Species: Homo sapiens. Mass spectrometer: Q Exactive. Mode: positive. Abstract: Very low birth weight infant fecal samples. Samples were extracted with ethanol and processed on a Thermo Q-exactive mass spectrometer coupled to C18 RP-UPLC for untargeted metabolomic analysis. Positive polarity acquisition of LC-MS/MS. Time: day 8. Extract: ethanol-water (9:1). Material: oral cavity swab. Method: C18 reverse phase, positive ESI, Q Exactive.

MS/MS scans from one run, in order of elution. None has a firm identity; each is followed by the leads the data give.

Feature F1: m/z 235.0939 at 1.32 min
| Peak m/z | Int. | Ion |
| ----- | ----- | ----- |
| 57.0705 | 11 | C4H9+ loss of C7H7NaO4 |
| 84.9599 | 6 |  |
| 95.0493 | 12 | C6H7O+ loss of C5H9NaO3 |
| 99.0442 | 6 | C5H7O2+ loss of C6H9NaO2 |
| 109.0650 | 6 | C7H9O+ loss of C4H7NaO3 |
| 124.0756 | 23 |  |
| 137.0597 | 17 | C8H9O2+ loss of C3H7NaO2 |
| 139.0757 | 13 | C8H11O2+ loss of C3H5NaO2 |
| 141.0912 | 6 | C8H13O2+ loss of C3H3NaO2 |
| 153.0910 | 26 | C9H13O2+ loss of C2H3NaO2 |
| 155.0706 | 20 | C8H11O3+ loss of C3H5NaO |
| 155.1066 | 15 | C9H15O2+ loss of C2HNaO2 |
| 163.0754 | 13 | C10H11O2+ loss of CH5NaO2 |
| 171.1015 | 6 | C9H15O3+ loss of C2HNaO |
| 179.1070 | 15 |  |
| 181.0862 | 41 | C10H13O3+ loss of CH3NaO |
| 195.0633 | 22 | C8H12NaO4+ loss of C3H4 |
| 199.0965 | 41 | C10H15O4+ loss of CHNa |
| 201.0758 | 28 |  |
| 210.9508 | 6 |  |
| 217.1064 | 14 |  |
| 235.0935 | 100 | precursor |
ID: Likely formula C11H16O4 ([M+Na]+, ion C11H16NaO4+). This scan alone may not settle the call. Estimated probability 0.82.

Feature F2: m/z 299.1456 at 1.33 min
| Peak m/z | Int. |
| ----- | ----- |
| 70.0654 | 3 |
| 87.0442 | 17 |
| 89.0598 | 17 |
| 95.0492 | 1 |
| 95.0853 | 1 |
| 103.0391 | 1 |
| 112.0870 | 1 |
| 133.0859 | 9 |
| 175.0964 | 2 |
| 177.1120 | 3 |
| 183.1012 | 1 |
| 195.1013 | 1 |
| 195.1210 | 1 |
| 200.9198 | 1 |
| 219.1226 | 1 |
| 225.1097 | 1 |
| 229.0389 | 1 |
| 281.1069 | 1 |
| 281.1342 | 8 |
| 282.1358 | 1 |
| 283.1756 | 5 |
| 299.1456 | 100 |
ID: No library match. Ranked ion formulas (unconfirmed): C10H23N2O8+ (score 0.09, explains 68%). Neutral losses: H2O to 281.1342. Fragments with one fitting formula: 103.0391 C4H7O3+, 95.0853 C7H11+, 89.0598 C4H9O2+, 87.0442 C4H7O2+, 70.0654 C4H8N+. Commonly read as 89.0598 (polyethylene glycol unit), 70.0654 (proline immonium), though other structures fit.

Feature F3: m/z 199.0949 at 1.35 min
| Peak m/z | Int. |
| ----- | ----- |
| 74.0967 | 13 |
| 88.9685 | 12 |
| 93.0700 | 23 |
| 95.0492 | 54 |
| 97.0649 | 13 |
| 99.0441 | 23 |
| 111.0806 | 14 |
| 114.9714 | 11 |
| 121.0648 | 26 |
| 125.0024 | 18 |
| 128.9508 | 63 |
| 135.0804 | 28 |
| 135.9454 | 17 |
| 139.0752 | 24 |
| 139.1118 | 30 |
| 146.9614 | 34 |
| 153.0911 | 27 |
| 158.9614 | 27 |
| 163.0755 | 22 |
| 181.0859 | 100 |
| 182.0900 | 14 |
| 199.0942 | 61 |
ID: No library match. No confident formula. Fragments with one fitting formula: 93.0700 C7H9+.

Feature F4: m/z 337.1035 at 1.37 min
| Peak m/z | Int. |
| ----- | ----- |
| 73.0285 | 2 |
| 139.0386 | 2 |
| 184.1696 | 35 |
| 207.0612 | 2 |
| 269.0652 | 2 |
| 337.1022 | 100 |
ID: Ion formula probably C18H18NaO5+. This scan alone may not settle the call.

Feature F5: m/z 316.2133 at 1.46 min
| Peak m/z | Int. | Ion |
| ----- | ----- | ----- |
| 81.0701 | 4 | C6H9+ |
| 87.0442 | 70 | C4H7O2+ |
| 89.0598 | 5 | C4H9O2+ |
| 105.0335 | 17 | C7H5O+ |
| 116.1070 | 41 | C6H14NO+ |
| 123.1169 | 15 | C9H15+ loss of C7H15NO5 |
| 131.0706 | 4 | C6H11O3+ loss of C10H19NO2 |
| 139.0389 | 5 | C7H7O3+ loss of C9H23NO2 |
| 149.0598 | 100 | C9H9O2+ loss of C7H21NO3 |
| 150.0633 | 13 |  |
| 159.0652 | 8 | C7H11O4+ loss of C9H19NO |
| 175.0967 | 14 | C8H15O4+ loss of C8H15NO |
| 176.0908 | 7 | C7H14NO4+ loss of C9H16O |
| 216.1232 | 33 | C10H18NO4+ loss of C6H12O |
| 217.1270 | 4 |  |
| 263.1487 | 4 |  |
| 316.2115 | 66 | precursor |
ID: Likely formula C16H29NO5 ([M+H]+, ion C16H30NO5+). This scan alone may not settle the call. Estimated probability 0.81.
Structure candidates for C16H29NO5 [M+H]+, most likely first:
  COC(=O)CCC(=O)OCCN1C(C)(C)CC(O)CC1(C)C: 0.35
  C=C(CC(=O)OC)OOCCN1C(C)(C)CC(O)CC1(C)C: 0.04
  none of these: 0.61

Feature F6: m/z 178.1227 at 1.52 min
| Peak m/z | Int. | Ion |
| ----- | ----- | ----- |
| 56.9653 | 3 |  |
| 58.0656 | 20 | C3H8N+ loss of C8H8O |
| 71.0495 | 8 | C4H7O+ loss of C7H9N |
| 73.0287 | 11 |  |
| 73.0652 | 3 | C4H9O+ loss of C7H7N |
| 89.0599 | 4 |  |
| 91.0543 | 12 | C7H7+ loss of C4H9NO |
| 105.0336 | 12 | C7H5O+ loss of C4H11N |
| 105.0700 | 5 | C8H9+ loss of C3H7NO |
| 107.0492 | 6 | C7H7O+ loss of C4H9N |
| 107.0855 | 4 | C8H11+ loss of C3H5NO |
| 109.0646 | 3 | C7H9O+ loss of C4H7N |
| 119.0492 | 40 | C8H7O+ loss of C3H9N |
| 119.0854 | 4 | C9H11+ loss of C2H5NO |
| 120.0524 | 4 |  |
| 128.9508 | 11 |  |
| 133.1011 | 9 | C10H13+ loss of CH3NO |
| 135.9456 | 3 |  |
| 146.9613 | 5 |  |
| 149.0121 | 4 |  |
| 161.0961 | 9 | C11H13O+ loss of NH3 |
| 178.1227 | 100 | precursor |
ID: [M]+ of C11H16NO; a weak lead is trimethyl(phenacyl)azanium, C[N+](C)(C)CC(=O)c1ccccc1 or something close to it. Estimated probability 0.51.
Structure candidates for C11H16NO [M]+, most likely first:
  trimethyl(phenacyl)azanium, C[N+](C)(C)CC(=O)c1ccccc1: 0.50
  none of these: 0.50

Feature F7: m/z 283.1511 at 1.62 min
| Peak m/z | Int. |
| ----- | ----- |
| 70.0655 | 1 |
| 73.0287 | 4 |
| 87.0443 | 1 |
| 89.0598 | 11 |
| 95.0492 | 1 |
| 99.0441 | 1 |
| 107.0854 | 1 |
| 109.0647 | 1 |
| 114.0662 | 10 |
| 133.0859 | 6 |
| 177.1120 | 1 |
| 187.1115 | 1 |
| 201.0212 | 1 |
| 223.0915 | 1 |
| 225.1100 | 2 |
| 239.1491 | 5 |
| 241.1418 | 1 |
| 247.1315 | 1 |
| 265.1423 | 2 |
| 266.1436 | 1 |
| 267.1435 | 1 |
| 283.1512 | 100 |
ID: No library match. No confident formula. Fragments with one fitting formula: 107.0854 C8H11+, 89.0598 C4H9O2+, 87.0443 C4H7O2+, 73.0287 C3H5O2+, 70.0655 C4H8N+. Commonly read as 89.0598 (polyethylene glycol unit), though other structures fit.

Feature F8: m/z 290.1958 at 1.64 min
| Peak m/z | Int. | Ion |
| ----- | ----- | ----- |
| 95.0488 | 33 | C6H7O+ loss of C8H21NO4 |
| 99.0440 | 41 | C5H7O2+ loss of C9H21NO3 |
| 101.0597 | 33 | C5H9O2+ loss of C9H19NO3 |
| 109.0648 | 37 | C7H9O+ loss of C7H19NO4 |
| 123.0440 | 33 | C7H7O2+ loss of C7H21NO3 |
| 123.0804 | 30 | C8H11O+ loss of C6H17NO4 |
| 125.0599 | 62 | C7H9O2+ loss of C7H19NO3 |
| 127.0755 | 30 | C7H11O2+ loss of C7H17NO3 |
| 139.0390 | 65 | C7H7O3+ loss of C7H21NO2 |
| 149.0965 | 35 | C10H13O+ loss of C4H15NO4 |
| 151.0389 | 37 | C8H7O3+ loss of C6H21NO2 |
| 151.0758 | 37 | C9H11O2+ loss of C5H17NO3 |
| 167.1070 | 50 |  |
| 184.1047 | 42 |  |
| 191.1067 | 31 | C12H15O2+ loss of C2H13NO3 |
| 195.1012 | 51 | C11H15O3+ loss of C3H13NO2 |
| 198.1486 | 46 | C11H20NO2+ loss of C3H8O3 |
| 209.1170 | 71 | C12H17O3+ loss of C2H11NO2 |
| 227.1277 | 81 | C12H19O4+ loss of C2H9NO |
| 237.1119 | 100 |  |
| 255.1219 | 82 |  |
| 290.1977 | 72 | precursor |
ID: Ion formula probably C14H28NO5+. This scan alone may not settle the call. Estimated probability 0.70.

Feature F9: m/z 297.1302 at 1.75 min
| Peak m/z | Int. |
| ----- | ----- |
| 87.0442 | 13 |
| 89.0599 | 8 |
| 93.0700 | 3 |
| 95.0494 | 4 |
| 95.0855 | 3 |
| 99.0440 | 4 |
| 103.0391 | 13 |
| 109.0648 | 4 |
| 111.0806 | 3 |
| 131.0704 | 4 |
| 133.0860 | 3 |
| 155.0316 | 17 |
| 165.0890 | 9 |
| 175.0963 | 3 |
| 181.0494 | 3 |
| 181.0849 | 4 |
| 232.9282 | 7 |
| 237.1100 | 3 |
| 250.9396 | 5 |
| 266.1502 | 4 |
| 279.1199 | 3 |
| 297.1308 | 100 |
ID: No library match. No confident formula. Neutral losses: H2O to 279.1199, C2H4O2 to 237.1100, C5H8O4 to 165.0890. Fragments with one fitting formula: 103.0391 C4H7O3+, 95.0855 C7H11+, 93.0700 C7H9+, 89.0599 C4H9O2+, 87.0442 C4H7O2+. Commonly read as 89.0599 (polyethylene glycol unit), though other structures fit.

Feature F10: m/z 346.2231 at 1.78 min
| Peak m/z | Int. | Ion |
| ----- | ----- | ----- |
| 71.0495 | 8 | C4H7O+ |
| 85.0649 | 11 | C5H9O+ |
| 95.0491 | 9 | C6H7O+ |
| 97.0649 | 7 | C6H9O+ |
| 99.0442 | 28 | C5H7O2+ |
| 109.0648 | 11 | C7H9O+ |
| 121.1013 | 35 | C9H13+ |
| 123.0805 | 10 | C8H11O+ |
| 125.0597 | 8 | C7H9O2+ |
| 137.0597 | 15 | C8H9O2+ |
| 137.0959 | 8 | C9H13O+ |
| 149.0965 | 7 | C10H13O+ loss of C7H19NO5 |
| 151.0759 | 7 | C9H11O2+ loss of C8H21NO4 |
| 181.0867 | 11 | C10H13O3+ loss of C7H19NO3 |
| 183.1018 | 21 | C10H15O3+ loss of C7H17NO3 |
| 205.1231 | 9 |  |
| 247.1328 | 20 | C15H19O3+ loss of C2H13NO3 |
| 265.1434 | 100 | C15H21O4+ loss of C2H11NO2 |
| 266.1469 | 18 |  |
| 283.1535 | 95 | C15H23O5+ loss of C2H9NO |
| 284.1578 | 16 |  |
| 346.2247 | 17 | precursor |
ID: Ion formula probably C17H32NO6+. Estimated probability 0.59.

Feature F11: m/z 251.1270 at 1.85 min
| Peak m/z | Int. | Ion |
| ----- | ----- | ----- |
| 81.0701 | 18 | C6H9+ loss of C8H10O4 |
| 85.0650 | 14 | C5H9O+ loss of C9H10O3 |
| 99.0440 | 14 | C5H7O2+ loss of C9H12O2 |
| 102.0914 | 21 |  |
| 107.0491 | 23 | C7H7O+ loss of C7H12O3 |
| 109.0649 | 14 | C7H9O+ loss of C7H10O3 |
| 123.0806 | 15 | C8H11O+ loss of C6H8O3 |
| 123.1169 | 14 | C9H15+ loss of C5H4O4 |
| 145.0646 | 21 | C10H9O+ loss of C4H10O3 |
| 145.1016 | 14 | C11H13+ loss of C3H6O4 |
| 149.0602 | 13 | C9H9O2+ loss of C5H10O2 |
| 173.0961 | 32 | C12H13O+ loss of C2H6O3 |
| 175.0755 | 19 | C11H11O2+ loss of C3H8O2 |
| 179.0702 | 22 | C10H11O3+ loss of C4H8O |
| 181.0858 | 14 | C10H13O3+ loss of C4H6O |
| 191.1066 | 14 | C12H15O2+ loss of C2H4O2 |
| 201.0917 | 31 | C13H13O2+ loss of CH6O2 |
| 209.0787 | 65 |  |
| 215.0908 | 24 |  |
| 219.1018 | 37 | C13H15O3+ loss of CH4O |
| 233.1172 | 62 | C14H17O3+ loss of H2O |
| 251.1265 | 100 | precursor |
ID: Likely formula C14H18O4 ([M+H]+, ion C14H19O4+). Estimated probability 0.75.

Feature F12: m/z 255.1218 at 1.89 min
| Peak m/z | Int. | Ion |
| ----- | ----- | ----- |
| 83.0218 | 6 |  |
| 195.0992 | 100 | C9H16NaO3+ loss of C2H4O2 |
| 196.1027 | 11 |  |
| 255.1198 | 39 | precursor |
ID: Ion formula probably C11H20NaO5+. Estimated probability 0.74.

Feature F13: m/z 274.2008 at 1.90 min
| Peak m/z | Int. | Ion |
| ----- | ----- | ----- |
| 70.0655 | 8 | C4H8N+ |
| 81.0700 | 5 | C6H9+ loss of C8H19NO4 |
| 83.0857 | 7 | C6H11+ loss of C8H17NO4 |
| 95.0856 | 6 | C7H11+ loss of C7H17NO4 |
| 99.0441 | 9 | C5H7O2+ loss of C9H21NO2 |
| 109.0648 | 5 | C7H9O+ loss of C7H19NO3 |
| 109.1012 | 10 | C8H13+ loss of C6H15NO4 |
| 111.0806 | 5 | C7H11O+ loss of C7H17NO3 |
| 123.0806 | 5 | C8H11O+ loss of C6H17NO3 |
| 127.0754 | 5 | C7H11O2+ loss of C7H17NO2 |
| 137.0961 | 17 | C9H13O+ loss of C5H15NO3 |
| 153.0910 | 7 |  |
| 154.1227 | 99 | C9H16NO+ loss of C5H12O3 |
| 169.0859 | 10 |  |
| 172.1332 | 100 | C9H18NO2+ loss of C5H10O2 |
| 179.1066 | 4 | C11H15O2+ loss of C3H13NO2 |
| 181.0859 | 20 |  |
| 195.1011 | 5 |  |
| 197.1291 | 24 |  |
| 215.1393 | 30 |  |
| 221.1168 | 8 |  |
| 239.1275 | 12 |  |
ID: Likely formula C14H27NO4 ([M+H]+, ion C14H28NO4+). Estimated probability 0.76.

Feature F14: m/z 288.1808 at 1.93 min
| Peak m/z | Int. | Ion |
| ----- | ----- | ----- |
| 81.0701 | 34 | C6H9+ |
| 95.0493 | 33 | C6H7O+ loss of C8H19NO4 |
| 97.0649 | 33 | C6H9O+ loss of C8H17NO4 |
| 99.0441 | 54 | C5H7O2+ loss of C9H19NO3 |
| 101.0597 | 48 | C5H9O2+ loss of C9H17NO3 |
| 109.0648 | 40 | C7H9O+ loss of C7H17NO4 |
| 123.0807 | 33 | C8H11O+ loss of C6H15NO4 |
| 125.0599 | 37 | C7H9O2+ loss of C7H17NO3 |
| 127.0755 | 37 | C7H11O2+ loss of C7H15NO3 |
| 137.0962 | 33 | C9H13O+ loss of C5H13NO4 |
| 149.0963 | 77 | C10H13O+ loss of C4H13NO4 |
| 154.1226 | 100 | C9H16NO+ loss of C5H10O4 |
| 172.1331 | 35 | C9H18NO2+ loss of C5H8O3 |
| 207.1378 | 85 | C13H19O2+ loss of CH7NO3 |
| 225.1485 | 39 | C13H21O3+ loss of CH5NO2 |
| 229.0747 | 96 |  |
| 231.0540 | 48 |  |
| 235.1332 | 33 | C14H19O3+ loss of 2 H2O + NH3 |
| 245.0470 | 32 |  |
| 247.0855 | 62 |  |
| 253.1072 | 46 |  |
| 288.1805 | 40 | precursor |
ID: Ion formula probably C14H26NO5+. Estimated probability 0.76.

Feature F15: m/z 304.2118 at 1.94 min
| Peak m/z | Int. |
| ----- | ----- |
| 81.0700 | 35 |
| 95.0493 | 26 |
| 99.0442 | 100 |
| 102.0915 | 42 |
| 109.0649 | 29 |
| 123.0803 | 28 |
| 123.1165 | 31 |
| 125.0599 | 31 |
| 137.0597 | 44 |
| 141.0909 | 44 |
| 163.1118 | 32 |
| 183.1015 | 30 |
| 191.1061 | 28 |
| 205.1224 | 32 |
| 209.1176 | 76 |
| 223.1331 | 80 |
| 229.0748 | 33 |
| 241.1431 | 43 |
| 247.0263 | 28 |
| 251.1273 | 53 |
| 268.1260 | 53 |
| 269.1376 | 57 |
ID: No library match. Ranked ion formulas (unconfirmed): C15H30NO5+ (score 0.27, explains 75%). Fragments with one fitting formula: 123.1165 C9H15+, 81.0700 C6H9+.

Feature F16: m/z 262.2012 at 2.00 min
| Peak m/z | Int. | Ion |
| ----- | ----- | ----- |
| 67.0545 | 11 | C5H7+ loss of C8H21NO4 |
| 71.0494 | 22 | C4H7O+ loss of C9H21NO3 |
| 81.0700 | 24 | C6H9+ loss of C7H19NO4 |
| 85.0649 | 19 | C5H9O+ loss of C8H19NO3 |
| 97.0649 | 20 | C6H9O+ loss of C7H19NO3 |
| 99.0440 | 14 | C5H7O2+ loss of C8H21NO2 |
| 107.0856 | 15 | C8H11+ loss of C5H17NO4 |
| 109.0648 | 13 | C7H9O+ loss of C6H19NO3 |
| 109.1012 | 24 | C8H13+ loss of C5H15NO4 |
| 123.0805 | 43 | C8H11O+ loss of C5H17NO3 |
| 123.1167 | 15 | C9H15+ loss of C4H13NO4 |
| 127.0754 | 13 | C7H11O2+ loss of C6H17NO2 |
| 127.1118 | 31 | C8H15O+ loss of C5H13NO3 |
| 133.1011 | 26 | C10H13+ loss of C3H15NO4 |
| 135.0804 | 13 | C9H11O+ loss of C4H17NO3 |
| 141.0909 | 37 | C8H13O2+ loss of C5H15NO2 |
| 151.1118 | 30 | C10H15O+ loss of C3H13NO3 |
| 191.1431 | 21 | C13H19O+ loss of H9NO3 |
| 209.1537 | 100 | C13H21O2+ loss of 2 H2O + NH3 |
| 210.1572 | 18 |  |
| 227.1282 | 22 |  |
| 227.1638 | 22 | C13H23O3+ loss of H2O + NH3 |
ID: Likely formula C13H24O4 ([M+NH4]+, ion C13H28NO4+). Estimated probability 0.90.

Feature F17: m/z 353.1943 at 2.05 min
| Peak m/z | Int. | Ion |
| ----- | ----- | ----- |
| 71.0494 | 1 | C4H7O+ |
| 81.0700 | 1 | C6H9+ |
| 85.0647 | 1 | C5H9O+ |
| 95.0492 | 1 | C6H7O+ |
| 99.0440 | 1 | C5H7O2+ |
| 107.0856 | 1 | C8H11+ |
| 109.0646 | 1 | C7H9O+ |
| 111.0803 | 1 | C7H11O+ |
| 121.1013 | 1 | C9H13+ |
| 123.0800 | 1 | C8H11O+ |
| 125.0959 | 1 | C8H13O+ |
| 137.0460 | 1 |  |
| 139.1114 | 1 | C9H15O+ |
| 153.0908 | 1 | C9H13O2+ |
| 211.0576 | 2 | C8H12NaO5+ loss of C9H18O |
| 293.1720 | 2 | C15H26NaO4+ loss of C2H4O2 |
| 317.1610 | 1 |  |
| 335.1463 | 1 |  |
| 335.1844 | 2 | C17H28NaO5+ loss of H2O |
| 353.1939 | 100 | precursor |
ID: Likely formula C17H30O6 ([M+Na]+, ion C17H30NaO6+). This scan alone may not settle the call. Estimated probability 0.78.

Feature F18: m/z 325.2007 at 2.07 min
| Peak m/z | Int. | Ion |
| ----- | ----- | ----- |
| 57.0340 | 5 | C3H5O+ |
| 69.0338 | 4 | C4H5O+ |
| 71.0495 | 3 | C4H7O+ |
| 73.0287 | 8 | C3H5O2+ |
| 87.0443 | 4 | C4H7O2+ |
| 89.0598 | 5 |  |
| 95.0493 | 4 | C6H7O+ |
| 95.0854 | 3 | C7H11+ |
| 97.0285 | 4 | C5H5O2+ |
| 99.0441 | 7 | C5H7O2+ |
| 109.0649 | 4 | C7H9O+ |
| 114.0663 | 12 |  |
| 123.0807 | 4 | C8H11O+ |
| 125.0963 | 3 | C8H13O+ |
| 132.0805 | 3 |  |
| 133.0857 | 3 |  |
| 167.0704 | 4 | C9H11O3+ loss of C9H18O2 |
| 181.0494 | 6 | C9H9O4+ loss of C9H20O |
| 205.0733 | 3 |  |
| 249.1121 | 8 |  |
| 265.1399 | 4 |  |
| 325.1988 | 100 | precursor |
ID: Likely formula C18H28O5 ([M+H]+, ion C18H29O5+). This scan alone may not settle the call. Estimated probability 0.80.

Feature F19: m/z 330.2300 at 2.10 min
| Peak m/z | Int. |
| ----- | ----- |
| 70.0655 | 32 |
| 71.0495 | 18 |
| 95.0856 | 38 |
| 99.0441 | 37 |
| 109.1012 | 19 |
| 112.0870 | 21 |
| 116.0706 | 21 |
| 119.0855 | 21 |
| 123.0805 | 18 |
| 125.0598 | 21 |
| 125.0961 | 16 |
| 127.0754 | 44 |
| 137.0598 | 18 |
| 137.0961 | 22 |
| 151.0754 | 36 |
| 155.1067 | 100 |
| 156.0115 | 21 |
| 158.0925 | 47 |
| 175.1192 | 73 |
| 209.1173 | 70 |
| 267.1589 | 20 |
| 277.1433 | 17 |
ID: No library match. No confident formula. Fragments with one fitting formula: 119.0855 C9H11+, 116.0706 C5H10NO2+, 109.1012 C8H13+, 95.0856 C7H11+, 70.0655 C4H8N+. Commonly read as 70.0655 (proline immonium), though other structures fit.

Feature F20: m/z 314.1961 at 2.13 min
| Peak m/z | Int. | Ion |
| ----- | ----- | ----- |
| 71.0495 | 6 | C4H7O+ |
| 81.0701 | 6 | C6H9+ |
| 89.0598 | 5 | C4H9O2+ |
| 95.0492 | 5 | C6H7O+ |
| 95.0855 | 7 | C7H11+ |
| 97.0648 | 5 | C6H9O+ |
| 99.0441 | 7 | C5H7O2+ |
| 105.0335 | 15 | C7H5O+ |
| 109.0648 | 6 | C7H9O+ |
| 123.0804 | 5 | C8H11O+ loss of C8H17NO4 |
| 125.0598 | 11 | C7H9O2+ loss of C9H19NO3 |
| 127.1116 | 6 | C8H15O+ loss of C8H13NO4 |
| 130.1227 | 5 |  |
| 133.0648 | 12 | C9H9O+ loss of C7H19NO4 |
| 149.0598 | 100 | C9H9O2+ loss of C7H19NO3 |
| 151.0390 | 11 | C8H7O3+ loss of C8H21NO2 |
| 163.1117 | 6 | C11H15O+ loss of C5H13NO4 |
| 191.1065 | 6 |  |
| 207.1544 | 9 |  |
| 209.1172 | 28 | C12H17O3+ loss of C4H11NO2 |
| 210.1207 | 5 |  |
| 245.0469 | 8 |  |
ID: Ion formula probably C16H28NO5+. Estimated probability 0.58.
Structure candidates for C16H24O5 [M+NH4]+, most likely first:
  2-[2-(2-propan-2-yloxyethoxy)ethoxy]ethyl benzoate, CC(C)OCCOCCOCCOC(=O)c1ccccc1: 0.08
  2-[2-(2-propoxyethoxy)ethoxy]ethyl benzoate, CCCOCCOCCOCCOC(=O)c1ccccc1 (in silico): 0.03
  none of these: 0.89

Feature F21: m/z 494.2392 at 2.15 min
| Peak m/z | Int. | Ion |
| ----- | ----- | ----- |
| 85.0285 | 12 | C4H5O2+ |
| 107.0490 | 20 | C7H7O+ |
| 123.0442 | 8 | C7H7O2+ |
| 131.0491 | 11 | C9H7O+ |
| 133.0648 | 47 | C9H9O+ |
| 143.0853 | 9 | C11H11+ |
| 149.0601 | 11 | C9H9O2+ |
| 159.0804 | 8 | C11H11O+ |
| 163.0752 | 9 | C10H11O2+ |
| 167.0705 | 9 | C9H11O3+ |
| 177.0907 | 17 | C11H13O2+ |
| 185.0958 | 7 | C13H13O+ |
| 191.1062 | 6 | C12H15O2+ |
| 199.0755 | 7 | C13H11O2+ |
| 211.0753 | 14 | C14H11O2+ |
| 225.0914 | 12 | C15H13O2+ |
| 237.0914 | 21 | C16H13O2+ |
| 267.1562 | 32 |  |
| 279.1376 | 100 |  |
| 280.1409 | 17 |  |
| 297.1478 | 57 | C19H21O3+ loss of C6H15NO6 |
| 298.1521 | 11 |  |
ID: Likely formula C25H32O9 ([M+NH4]+, ion C25H36NO9+). Estimated probability 0.84.

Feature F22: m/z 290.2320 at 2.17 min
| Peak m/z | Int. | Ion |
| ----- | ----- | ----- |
| 71.0494 | 7 | C4H7O+ |
| 85.0649 | 5 | C5H9O+ |
| 99.0440 | 7 | C5H7O2+ loss of C10H25NO2 |
| 99.0804 | 5 | C6H11O+ loss of C9H21NO3 |
| 109.1012 | 57 | C8H13+ loss of C7H19NO4 |
| 110.1046 | 5 |  |
| 123.0804 | 11 | C8H11O+ loss of C7H21NO3 |
| 127.0754 | 5 | C7H11O2+ loss of C8H21NO2 |
| 127.1117 | 75 | C8H15O+ loss of C7H17NO3 |
| 128.1150 | 6 |  |
| 133.1012 | 10 | C10H13+ loss of C5H19NO4 |
| 149.1325 | 7 | C11H17+ loss of C4H15NO4 |
| 151.1118 | 16 | C10H15O+ loss of C5H17NO3 |
| 167.1431 | 7 |  |
| 169.1224 | 6 |  |
| 173.1324 | 5 | C13H17+ loss of C2H15NO4 |
| 191.1429 | 13 | C13H19O+ loss of C2H13NO3 |
| 209.1536 | 48 | C13H21O2+ loss of C2H11NO2 |
| 210.1573 | 8 |  |
| 227.1643 | 100 | C13H23O3+ loss of C2H9NO |
| 228.1676 | 16 |  |
| 290.2323 | 5 | precursor |
ID: Likely formula C15H28O4 ([M+NH4]+, ion C15H32NO4+). Estimated probability 0.85.
